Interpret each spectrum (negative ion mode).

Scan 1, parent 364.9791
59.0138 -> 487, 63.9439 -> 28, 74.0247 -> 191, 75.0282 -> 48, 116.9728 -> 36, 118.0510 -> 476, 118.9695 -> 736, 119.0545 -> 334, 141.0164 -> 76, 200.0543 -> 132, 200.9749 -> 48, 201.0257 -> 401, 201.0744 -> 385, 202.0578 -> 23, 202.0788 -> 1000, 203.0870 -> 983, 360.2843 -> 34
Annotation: Formula: undetermined. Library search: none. Observed at 249 s. CE 40.

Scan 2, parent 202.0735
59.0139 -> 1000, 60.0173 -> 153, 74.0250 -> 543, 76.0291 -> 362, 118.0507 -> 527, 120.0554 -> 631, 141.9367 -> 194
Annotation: Formula: undetermined. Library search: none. Observed at 250 s. CE 40.

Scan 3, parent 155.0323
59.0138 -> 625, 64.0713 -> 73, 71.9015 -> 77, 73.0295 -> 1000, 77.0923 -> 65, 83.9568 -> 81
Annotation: Formula: undetermined. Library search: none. Observed at 251 s. CE 40.

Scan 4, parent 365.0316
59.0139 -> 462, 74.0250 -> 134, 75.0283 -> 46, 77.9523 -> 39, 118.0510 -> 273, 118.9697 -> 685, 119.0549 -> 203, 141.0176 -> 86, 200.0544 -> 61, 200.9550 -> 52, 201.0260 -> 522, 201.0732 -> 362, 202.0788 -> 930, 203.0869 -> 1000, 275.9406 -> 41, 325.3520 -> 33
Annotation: Formula: undetermined. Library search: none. The spectrum may be mixed. Observed at 252 s. CE 40.

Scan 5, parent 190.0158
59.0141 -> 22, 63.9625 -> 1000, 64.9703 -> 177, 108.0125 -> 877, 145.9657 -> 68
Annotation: Best ion formula, uncertain: C4H7F3NO2S-. Observed at 253 s. CE 40.
Peaks: 64.9703 HO2S-; 108.0125 C2H6NO2S-
Chance of each structure for C4H8F3NO2S [M-H]-: 2,2,2-trifluoro-N,N-dimethylethanesulfonamide, CN(C)S(=O)(=O)CC(F)(F)F: 0.11; CN(C)S(=O)(=O)C(F)C(F)F (in silico): 0.07; something else: 0.82

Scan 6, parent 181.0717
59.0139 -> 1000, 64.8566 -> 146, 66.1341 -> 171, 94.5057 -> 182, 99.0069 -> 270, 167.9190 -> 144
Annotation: Likely formula C6H14O6 ([M-H]-, ion C6H13O6-). Observed at 254 s. CE 40.
Peaks: 59.0139 C2H3O2-
Chance of each structure for C6H14O6 [M-H]-: Mannitol, OCC(O)C(O)C(O)C(O)CO: 0.30; something else: 0.70

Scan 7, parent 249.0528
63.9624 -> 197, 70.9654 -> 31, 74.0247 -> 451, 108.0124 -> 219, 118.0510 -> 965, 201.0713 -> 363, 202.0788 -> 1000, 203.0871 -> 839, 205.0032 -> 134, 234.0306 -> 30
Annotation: Formula: undetermined. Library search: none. Observed at 254 s. CE 40.

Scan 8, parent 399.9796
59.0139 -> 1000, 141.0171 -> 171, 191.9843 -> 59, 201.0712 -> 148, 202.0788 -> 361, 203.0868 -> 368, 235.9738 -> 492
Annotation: Reads as salt cluster ion (C8H14NO10PNa2K-). Observed at 255 s. CE 40.

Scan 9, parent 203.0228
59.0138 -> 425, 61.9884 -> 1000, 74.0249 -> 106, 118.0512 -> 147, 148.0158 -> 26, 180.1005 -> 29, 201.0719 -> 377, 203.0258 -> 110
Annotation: Formula: undetermined. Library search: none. The spectrum may be mixed. Observed at 258 s. CE 40.

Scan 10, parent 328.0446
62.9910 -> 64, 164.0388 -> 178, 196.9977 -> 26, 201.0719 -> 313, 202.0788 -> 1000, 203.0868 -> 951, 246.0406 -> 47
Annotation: Ranked ion formulas (unconfirmed): C17H11FNO3S- (score 0.37, explains 86%). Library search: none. Observed at 258 s. CE 50.

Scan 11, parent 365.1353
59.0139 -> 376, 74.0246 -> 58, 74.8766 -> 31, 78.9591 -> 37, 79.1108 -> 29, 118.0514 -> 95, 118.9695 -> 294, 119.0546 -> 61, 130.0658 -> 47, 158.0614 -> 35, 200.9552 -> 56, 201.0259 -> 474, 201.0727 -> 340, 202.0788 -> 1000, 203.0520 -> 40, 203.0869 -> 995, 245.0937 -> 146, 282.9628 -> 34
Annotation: Best ion formula, uncertain: C17H21N2O7-. The spectrum may be mixed. Observed at 259 s. CE 40.
Peaks: 59.0139 C2H3O2-; 74.0246 C2H4NO2-; 118.0514 C4H8NO3-; 130.0658 C9H8N-; 245.0937 C13H13N2O3-

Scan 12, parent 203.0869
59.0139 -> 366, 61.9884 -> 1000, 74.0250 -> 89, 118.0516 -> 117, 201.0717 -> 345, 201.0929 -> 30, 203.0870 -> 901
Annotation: Best ion formula, uncertain: C8H17N2P2-. May be an in-source fragment. The spectrum may be mixed. Observed at 261 s. CE 40.

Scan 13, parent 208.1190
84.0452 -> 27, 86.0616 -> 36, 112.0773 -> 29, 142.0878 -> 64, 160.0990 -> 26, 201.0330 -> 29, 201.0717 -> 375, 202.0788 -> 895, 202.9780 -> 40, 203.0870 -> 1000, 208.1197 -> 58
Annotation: Best ion formula, uncertain: C8H18NO5-. Much of the strong signal is not assigned to this ion. Observed at 262 s. CE 40.

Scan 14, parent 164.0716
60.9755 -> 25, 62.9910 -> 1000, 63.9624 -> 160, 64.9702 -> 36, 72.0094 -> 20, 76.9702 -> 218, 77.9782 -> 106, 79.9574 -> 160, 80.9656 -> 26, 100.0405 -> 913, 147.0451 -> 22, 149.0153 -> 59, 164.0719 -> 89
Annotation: Composition C9H10NO2-; not identified further. The spectrum may be mixed. Observed at 262 s. CE 10.

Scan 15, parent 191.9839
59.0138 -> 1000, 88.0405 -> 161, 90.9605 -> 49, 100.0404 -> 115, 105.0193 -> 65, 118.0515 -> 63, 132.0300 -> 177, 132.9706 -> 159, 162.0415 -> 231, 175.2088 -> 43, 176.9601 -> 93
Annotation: Formula: undetermined. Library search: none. Observed at 262 s. CE 40.

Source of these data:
Instrument: Thermo Orbitrap Exploris 120
Sample: run type: pooled QC; material: Colon; chromatography: HILIC; Atlantis Premier BEH Z-HILIC Column (2.1 × 100 mm, 1.7 μm)
Data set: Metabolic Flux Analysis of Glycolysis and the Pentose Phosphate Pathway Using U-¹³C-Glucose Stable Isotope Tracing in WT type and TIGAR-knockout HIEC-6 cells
